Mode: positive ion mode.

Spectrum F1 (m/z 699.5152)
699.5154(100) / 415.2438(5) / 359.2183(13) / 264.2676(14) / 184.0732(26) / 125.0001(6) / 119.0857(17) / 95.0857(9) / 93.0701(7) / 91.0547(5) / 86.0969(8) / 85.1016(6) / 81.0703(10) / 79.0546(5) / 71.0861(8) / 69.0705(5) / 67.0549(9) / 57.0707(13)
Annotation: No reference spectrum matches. Formula: undetermined. Fragments with one fitting formula: 119.0857 C9H11+, 95.0857 C7H11+, 93.0701 C7H9+, 91.0547 C7H7+, 86.0969 C5H12N+, 85.1016 C6H13+, 81.0703 C6H9+, 79.0546 C6H7+, 71.0861 C5H11+, 69.0705 C5H9+, 67.0549 C5H7+, 57.0707 C4H9+. Retention time: 4.0 min.

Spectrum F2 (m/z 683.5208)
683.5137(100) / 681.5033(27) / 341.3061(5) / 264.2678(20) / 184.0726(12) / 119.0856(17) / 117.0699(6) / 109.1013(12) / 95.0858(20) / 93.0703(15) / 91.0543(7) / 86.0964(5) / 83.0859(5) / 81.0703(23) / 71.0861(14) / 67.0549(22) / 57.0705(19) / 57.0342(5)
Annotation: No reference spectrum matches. Formula: undetermined. Fragments with one fitting formula: 119.0856 C9H11+, 117.0699 C9H9+, 109.1013 C8H13+, 95.0858 C7H11+, 93.0703 C7H9+, 91.0543 C7H7+, 86.0964 C5H12N+, 83.0859 C6H11+, 81.0703 C6H9+, 71.0861 C5H11+, 67.0549 C5H7+, 57.0705 C4H9+, 57.0342 C3H5O+. Retention time: 4.1 min.

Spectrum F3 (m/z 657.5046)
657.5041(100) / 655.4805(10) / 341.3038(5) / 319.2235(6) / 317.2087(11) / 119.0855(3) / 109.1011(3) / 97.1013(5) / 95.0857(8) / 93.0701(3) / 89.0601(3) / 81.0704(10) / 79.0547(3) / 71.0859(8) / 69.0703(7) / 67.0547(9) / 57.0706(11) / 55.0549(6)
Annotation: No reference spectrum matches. Formula: undetermined. Fragments with one fitting formula: 119.0855 C9H11+, 109.1011 C8H13+, 97.1013 C7H13+, 95.0857 C7H11+, 93.0701 C7H9+, 89.0601 C4H9O2+, 81.0704 C6H9+, 79.0547 C6H7+, 71.0859 C5H11+, 69.0703 C5H9+, 67.0547 C5H7+, 57.0706 C4H9+, 55.0549 C4H7+. Retention time: 4.1 min.

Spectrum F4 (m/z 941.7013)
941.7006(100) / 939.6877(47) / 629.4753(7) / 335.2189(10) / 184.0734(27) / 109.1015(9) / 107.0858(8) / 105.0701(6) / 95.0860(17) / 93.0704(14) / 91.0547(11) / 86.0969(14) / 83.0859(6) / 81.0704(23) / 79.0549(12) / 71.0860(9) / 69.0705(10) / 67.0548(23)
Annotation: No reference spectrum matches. Formula: undetermined. Fragments with one fitting formula: 109.1015 C8H13+, 107.0858 C8H11+, 105.0701 C8H9+, 95.0860 C7H11+, 93.0704 C7H9+, 91.0547 C7H7+, 86.0969 C5H12N+, 83.0859 C6H11+, 81.0704 C6H9+, 79.0549 C6H7+, 71.0860 C5H11+, 69.0705 C5H9+, 67.0548 C5H7+. Retention time: 4.3 min.

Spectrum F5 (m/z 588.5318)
588.5317(100) [C36H71NNaO3+ precursor] / 586.5158(8) / 280.2631(3) / 263.2559(8) / 262.2525(51) [C18H32N+] / 250.2529(4) [C17H32N+] / 213.8578(3) / 109.1014(3) [C8H13+] / 95.0860(2) [C7H11+] / 93.0703(3) [C7H9+] / 82.0656(10) [C5H8N+] / 81.0707(3) [C6H9+] / 79.0548(3) [C6H7+] / 72.0072(2) [C2H2NO2+] / 69.0706(2) [C5H9+] / 67.0549(8) [C5H7+] / 56.0503(2) [C3H6N+]
Annotation: Probably Cer 36:1;O2, C36H71NO3, as [M+Na]+. Another ion of the same compound would help confirm this. Retention time: 4.4 min.

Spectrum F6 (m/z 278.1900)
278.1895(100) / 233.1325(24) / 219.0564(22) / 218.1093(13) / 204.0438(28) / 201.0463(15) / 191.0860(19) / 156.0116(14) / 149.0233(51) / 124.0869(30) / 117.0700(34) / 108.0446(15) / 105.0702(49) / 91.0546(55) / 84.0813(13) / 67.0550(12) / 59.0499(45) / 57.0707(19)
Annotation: Composition C20H24N+; not identified further. Retention time: 4.4 min.

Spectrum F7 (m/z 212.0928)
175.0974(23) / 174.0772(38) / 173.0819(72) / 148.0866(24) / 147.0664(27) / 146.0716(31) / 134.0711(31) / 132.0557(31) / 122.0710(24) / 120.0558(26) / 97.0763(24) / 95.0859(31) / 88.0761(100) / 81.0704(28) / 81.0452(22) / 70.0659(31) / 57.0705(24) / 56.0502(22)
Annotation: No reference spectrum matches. Formula: undetermined. Fragments with one fitting formula: 148.0866 C8H10N3+, 146.0716 C8H8N3+, 134.0711 C7H8N3+, 132.0557 C7H6N3+, 122.0710 C6H8N3+, 120.0558 C6H6N3+, 95.0859 C7H11+, 88.0761 C4H10NO+, 81.0704 C6H9+, 81.0452 C4H5N2+, 70.0659 C4H8N+, 57.0705 C4H9+, 56.0502 C3H6N+. Retention time: 4.4 min.

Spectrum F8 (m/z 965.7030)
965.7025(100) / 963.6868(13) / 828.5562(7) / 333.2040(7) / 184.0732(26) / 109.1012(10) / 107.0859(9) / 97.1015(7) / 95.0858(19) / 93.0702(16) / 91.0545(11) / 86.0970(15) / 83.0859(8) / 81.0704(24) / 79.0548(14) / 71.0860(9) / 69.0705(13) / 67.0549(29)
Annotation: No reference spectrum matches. Formula: undetermined. Fragments with one fitting formula: 109.1012 C8H13+, 107.0859 C8H11+, 97.1015 C7H13+, 95.0858 C7H11+, 93.0702 C7H9+, 91.0545 C7H7+, 86.0970 C5H12N+, 83.0859 C6H11+, 81.0704 C6H9+, 79.0548 C6H7+, 71.0860 C5H11+, 69.0705 C5H9+, 67.0549 C5H7+. Retention time: 4.5 min.

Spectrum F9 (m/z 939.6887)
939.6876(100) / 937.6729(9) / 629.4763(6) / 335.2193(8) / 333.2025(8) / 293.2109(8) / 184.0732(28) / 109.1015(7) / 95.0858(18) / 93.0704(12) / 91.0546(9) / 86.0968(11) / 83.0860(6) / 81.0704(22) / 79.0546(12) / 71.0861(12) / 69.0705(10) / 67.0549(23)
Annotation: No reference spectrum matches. Formula: undetermined. Fragments with one fitting formula: 109.1015 C8H13+, 95.0858 C7H11+, 93.0704 C7H9+, 91.0546 C7H7+, 86.0968 C5H12N+, 83.0860 C6H11+, 81.0704 C6H9+, 79.0546 C6H7+, 71.0861 C5H11+, 69.0705 C5H9+, 67.0549 C5H7+. Retention time: 4.5 min.

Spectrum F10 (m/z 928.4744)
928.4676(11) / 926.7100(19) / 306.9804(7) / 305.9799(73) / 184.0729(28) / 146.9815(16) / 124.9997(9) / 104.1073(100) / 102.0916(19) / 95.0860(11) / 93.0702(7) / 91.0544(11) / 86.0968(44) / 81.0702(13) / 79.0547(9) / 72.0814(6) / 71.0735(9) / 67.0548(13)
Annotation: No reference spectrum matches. Formula: undetermined. Fragments with one fitting formula: 104.1073 C5H14NO+, 102.0916 C5H12NO+, 95.0860 C7H11+, 93.0702 C7H9+, 91.0544 C7H7+, 86.0968 C5H12N+, 81.0702 C6H9+, 79.0547 C6H7+, 72.0814 C4H10N+, 67.0548 C5H7+. Retention time: 4.5 min.

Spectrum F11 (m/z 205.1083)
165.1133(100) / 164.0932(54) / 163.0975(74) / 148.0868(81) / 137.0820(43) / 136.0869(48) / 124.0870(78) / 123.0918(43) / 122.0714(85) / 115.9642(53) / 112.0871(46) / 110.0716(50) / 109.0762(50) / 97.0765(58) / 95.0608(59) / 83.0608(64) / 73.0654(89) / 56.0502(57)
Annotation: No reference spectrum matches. Ranked ion formulas (unconfirmed): C10H13N4O+ 0.72. Under C10H13N4O+: fragments: 163.0975 C8H11N4+, 148.0868 C8H10N3+, 137.0820 C6H9N4+, 136.0869 C7H10N3+, 124.0870 C6H10N3+, 123.0918 C7H11N2+, 122.0714 C6H8N3+, 112.0871 C5H10N3+, 110.0716 C5H8N3+, 109.0762 C6H9N2+, 97.0765 C5H9N2+, 95.0608 C5H7N2+, 83.0608 C4H7N2+, 73.0654 C4H9O+, 56.0502 C3H6N+. Neutral losses: C2H2O to 163.0975. Retention time: 4.5 min.

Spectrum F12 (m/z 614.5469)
614.5471(100) [C38H73NNaO3+ precursor] / 597.3088(1) / 550.6538(2) / 409.1539(1) / 401.4889(1) / 350.2917(1) / 262.2522(1) [C16H33NNa+] / 250.2527(2) [C17H32N+] / 89.0599(2) / 81.0702(1) [C6H9+] / 57.0707(2) [C4H9+] / 55.0548(1) [C4H7+]
Annotation: A weak lead: Cer 38:2;O2, C38H73NO3, [M+Na]+. Another ion of the same compound would help confirm this. Retention time: 4.6 min.

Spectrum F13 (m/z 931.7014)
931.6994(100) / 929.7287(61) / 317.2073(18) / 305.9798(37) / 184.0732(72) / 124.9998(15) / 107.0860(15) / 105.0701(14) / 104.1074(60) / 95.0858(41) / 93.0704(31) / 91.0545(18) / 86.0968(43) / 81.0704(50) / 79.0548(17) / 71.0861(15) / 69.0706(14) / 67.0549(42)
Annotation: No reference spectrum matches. Formula: undetermined. Fragments with one fitting formula: 107.0860 C8H11+, 105.0701 C8H9+, 104.1074 C5H14NO+, 95.0858 C7H11+, 93.0704 C7H9+, 91.0545 C7H7+, 86.0968 C5H12N+, 81.0704 C6H9+, 79.0548 C6H7+, 71.0861 C5H11+, 69.0706 C5H9+, 67.0549 C5H7+. Retention time: 4.9 min.

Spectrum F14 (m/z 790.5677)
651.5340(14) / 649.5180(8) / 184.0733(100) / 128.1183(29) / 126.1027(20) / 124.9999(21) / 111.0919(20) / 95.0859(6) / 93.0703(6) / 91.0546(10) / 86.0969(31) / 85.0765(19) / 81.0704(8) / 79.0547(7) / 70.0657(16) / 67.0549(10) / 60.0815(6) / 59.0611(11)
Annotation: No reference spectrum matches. Formula: undetermined. Fragments with one fitting formula: 128.1183 C6H14N3+, 126.1027 C6H12N3+, 111.0919 C6H11N2+, 95.0859 C7H11+, 93.0703 C7H9+, 91.0546 C7H7+, 86.0969 C5H12N+, 85.0765 C4H9N2+, 81.0704 C6H9+, 79.0547 C6H7+, 70.0657 C4H8N+, 67.0549 C5H7+, 60.0815 C3H10N+, 59.0611 C2H7N2+. Retention time: 5.0 min.

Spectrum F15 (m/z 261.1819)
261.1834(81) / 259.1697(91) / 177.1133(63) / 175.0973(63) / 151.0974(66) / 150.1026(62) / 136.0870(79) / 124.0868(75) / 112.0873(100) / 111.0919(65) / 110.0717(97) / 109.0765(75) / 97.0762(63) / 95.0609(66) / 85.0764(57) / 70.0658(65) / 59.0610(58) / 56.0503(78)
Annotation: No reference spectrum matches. Formula: undetermined. Fragments with one fitting formula: 150.1026 C8H12N3+, 136.0870 C7H10N3+, 124.0868 C6H10N3+, 112.0873 C5H10N3+, 111.0919 C6H11N2+, 110.0717 C5H8N3+, 97.0762 C5H9N2+, 85.0764 C4H9N2+, 70.0658 C4H8N+, 59.0610 C2H7N2+, 56.0503 C3H6N+. Retention time: 5.1 min.

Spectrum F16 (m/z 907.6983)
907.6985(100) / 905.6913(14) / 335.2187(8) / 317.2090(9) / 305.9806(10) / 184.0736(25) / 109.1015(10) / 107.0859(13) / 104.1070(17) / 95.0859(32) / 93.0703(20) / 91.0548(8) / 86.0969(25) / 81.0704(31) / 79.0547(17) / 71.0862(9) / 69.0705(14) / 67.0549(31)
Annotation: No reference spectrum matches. Formula: undetermined. Fragments with one fitting formula: 109.1015 C8H13+, 107.0859 C8H11+, 104.1070 C5H14NO+, 95.0859 C7H11+, 93.0703 C7H9+, 91.0548 C7H7+, 86.0969 C5H12N+, 81.0704 C6H9+, 79.0547 C6H7+, 71.0862 C5H11+, 69.0705 C5H9+, 67.0549 C5H7+. Retention time: 5.3 min.

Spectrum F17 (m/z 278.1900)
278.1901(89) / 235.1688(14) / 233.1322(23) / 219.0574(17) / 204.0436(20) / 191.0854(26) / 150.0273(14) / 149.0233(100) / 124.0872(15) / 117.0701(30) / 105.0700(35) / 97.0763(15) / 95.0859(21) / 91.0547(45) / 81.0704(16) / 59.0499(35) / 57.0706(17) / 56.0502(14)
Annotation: Composition C20H24N+; not identified further. Retention time: 5.3 min.

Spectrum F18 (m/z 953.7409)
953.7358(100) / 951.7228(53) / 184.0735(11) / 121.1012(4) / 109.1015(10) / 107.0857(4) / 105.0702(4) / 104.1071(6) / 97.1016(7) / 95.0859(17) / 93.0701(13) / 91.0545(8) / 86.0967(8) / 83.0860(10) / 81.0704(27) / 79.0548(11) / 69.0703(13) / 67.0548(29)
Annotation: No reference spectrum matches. Formula: undetermined. Fragments with one fitting formula: 121.1012 C9H13+, 109.1015 C8H13+, 107.0857 C8H11+, 105.0702 C8H9+, 104.1071 C5H14NO+, 97.1016 C7H13+, 95.0859 C7H11+, 93.0701 C7H9+, 91.0545 C7H7+, 86.0967 C5H12N+, 83.0860 C6H11+, 81.0704 C6H9+, 79.0548 C6H7+, 69.0703 C5H9+, 67.0548 C5H7+. Retention time: 5.3 min.

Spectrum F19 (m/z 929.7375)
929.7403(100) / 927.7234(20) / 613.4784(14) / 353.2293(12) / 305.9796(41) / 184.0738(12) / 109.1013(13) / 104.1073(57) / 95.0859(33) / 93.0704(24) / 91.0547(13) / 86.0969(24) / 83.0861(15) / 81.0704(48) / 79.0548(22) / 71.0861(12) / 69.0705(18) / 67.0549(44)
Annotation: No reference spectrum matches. Formula: undetermined. Fragments with one fitting formula: 109.1013 C8H13+, 104.1073 C5H14NO+, 95.0859 C7H11+, 93.0704 C7H9+, 91.0547 C7H7+, 86.0969 C5H12N+, 83.0861 C6H11+, 81.0704 C6H9+, 79.0548 C6H7+, 71.0861 C5H11+, 69.0705 C5H9+, 67.0549 C5H7+. Retention time: 5.4 min.

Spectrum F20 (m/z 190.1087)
190.1098(100) [C9H12N5+ precursor] / 173.0818(18) [C9H9N4+] / 172.0866(20) / 150.1026(11) [C8H12N3+] / 149.0819(53) [C7H9N4+] / 148.0867(62) [C8H10N3+] / 147.9310(10) / 133.0648(14) [C7H7N3+•] / 132.0556(13) [C7H6N3+] / 120.9649(25) / 119.9573(10) / 118.9494(17) / 109.0764(10) [C6H9N2+] / 108.9044(25) / 108.0560(26) [C5H6N3+] / 107.0606(50) [C6H7N2+] / 106.9048(23) / 66.0345(13) [C4H4N+]
Annotation: Best ion formula, uncertain: C9H12N5+. Retention time: 5.6 min.

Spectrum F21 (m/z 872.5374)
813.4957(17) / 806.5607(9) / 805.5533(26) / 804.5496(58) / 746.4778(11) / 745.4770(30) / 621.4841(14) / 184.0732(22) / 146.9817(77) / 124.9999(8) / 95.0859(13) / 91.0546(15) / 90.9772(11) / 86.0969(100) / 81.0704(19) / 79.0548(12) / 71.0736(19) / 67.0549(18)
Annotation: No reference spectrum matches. Formula: undetermined. Fragments with one fitting formula: 95.0859 C7H11+, 91.0546 C7H7+, 86.0969 C5H12N+, 81.0704 C6H9+, 79.0548 C6H7+, 67.0549 C5H7+. Retention time: 5.6 min.

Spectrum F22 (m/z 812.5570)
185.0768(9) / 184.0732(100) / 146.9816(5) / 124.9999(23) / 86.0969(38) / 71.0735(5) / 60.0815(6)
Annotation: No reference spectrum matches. Formula: undetermined. Fragments with one fitting formula: 86.0969 C5H12N+, 60.0815 C3H10N+. Retention time: 5.6 min.

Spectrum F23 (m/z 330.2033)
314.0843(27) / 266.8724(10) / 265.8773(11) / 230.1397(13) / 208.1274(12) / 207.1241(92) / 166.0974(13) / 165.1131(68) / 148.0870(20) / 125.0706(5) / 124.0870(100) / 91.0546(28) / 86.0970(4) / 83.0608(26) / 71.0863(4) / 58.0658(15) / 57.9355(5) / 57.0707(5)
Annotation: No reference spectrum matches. Formula: undetermined. Fragments with one fitting formula: 166.0974 C8H12N3O+, 124.0870 C6H10N3+, 91.0546 C7H7+, 83.0608 C4H7N2+, 58.0658 C3H8N+. Retention time: 5.6 min.

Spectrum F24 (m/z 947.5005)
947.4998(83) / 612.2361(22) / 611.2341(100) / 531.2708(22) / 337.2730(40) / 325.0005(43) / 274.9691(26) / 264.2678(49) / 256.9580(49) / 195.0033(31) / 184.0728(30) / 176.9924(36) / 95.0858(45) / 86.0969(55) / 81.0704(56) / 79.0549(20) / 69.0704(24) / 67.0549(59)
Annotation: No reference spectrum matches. Formula: undetermined. Fragments with one fitting formula: 95.0858 C7H11+, 86.0969 C5H12N+, 81.0704 C6H9+, 79.0549 C6H7+, 69.0704 C5H9+, 67.0549 C5H7+. Retention time: 5.7 min.

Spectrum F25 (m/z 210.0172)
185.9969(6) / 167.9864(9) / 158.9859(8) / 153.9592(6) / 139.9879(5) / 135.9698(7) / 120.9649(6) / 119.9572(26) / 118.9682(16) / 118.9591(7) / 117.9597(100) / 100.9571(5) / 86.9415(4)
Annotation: Likely inorganic or metal-containing ion. Retention time: 5.7 min.

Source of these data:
Acquired on: Q Exactive
Preparation in this study: Heart slices extracted with methanol-water (1:1) or dichloromethane-methanol (3:1); C8 reverse-phase column, Q Exactive, positive electrospray, untargeted.
Run type: pooled QC
Method: C8 column, positive mode, Q Exactive
Project: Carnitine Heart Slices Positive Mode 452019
